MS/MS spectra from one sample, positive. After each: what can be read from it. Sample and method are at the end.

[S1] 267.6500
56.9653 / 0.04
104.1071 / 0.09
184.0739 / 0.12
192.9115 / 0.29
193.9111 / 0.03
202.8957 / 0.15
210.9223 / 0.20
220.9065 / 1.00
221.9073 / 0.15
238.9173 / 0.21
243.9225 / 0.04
Reads as inorganic or metal-containing ion. Confidence 0.65. Eluted at 6.6 min.

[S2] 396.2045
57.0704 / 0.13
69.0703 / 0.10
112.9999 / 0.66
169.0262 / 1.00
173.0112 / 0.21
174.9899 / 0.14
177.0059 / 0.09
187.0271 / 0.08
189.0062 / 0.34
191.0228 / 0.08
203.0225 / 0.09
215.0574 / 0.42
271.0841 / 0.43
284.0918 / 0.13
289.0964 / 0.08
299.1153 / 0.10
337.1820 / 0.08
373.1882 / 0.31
Fragments with one fitting formula: 69.0703 C5H9+, 57.0704 C4H9+. Eluted at 7.1 min.

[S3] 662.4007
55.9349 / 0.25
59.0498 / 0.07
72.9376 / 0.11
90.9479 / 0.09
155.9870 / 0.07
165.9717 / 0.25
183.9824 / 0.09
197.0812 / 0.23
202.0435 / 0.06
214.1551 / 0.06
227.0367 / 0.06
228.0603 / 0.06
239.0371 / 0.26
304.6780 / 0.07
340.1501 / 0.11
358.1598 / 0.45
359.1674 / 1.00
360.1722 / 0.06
Fragments with one fitting formula: 59.0498 C3H7O+. Eluted at 7.8 min.

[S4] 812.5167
57.0340 / 0.04 C3H5O+
59.0496 / 0.20 C3H7O+
86.0970 / 0.09 C5H12N+
88.8949 / 0.04
124.9375 / 0.06
167.9801 / 0.27
184.0737 / 1.00
185.0770 / 0.18
210.1240 / 0.04
228.8087 / 0.04
439.9347 / 0.04
565.2241 / 0.04
605.5164 / 0.05 C38H69O5+
Tentative composition C45H76NNaO8P+. This ion alone may not settle the call. Confidence 0.82. Eluted at 9.2 min.

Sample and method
Source: Mus musculus
MS platform: Q Exactive
Run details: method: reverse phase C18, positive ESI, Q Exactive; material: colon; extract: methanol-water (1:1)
Dataset: ABX 3D Mouse Plates 1-16
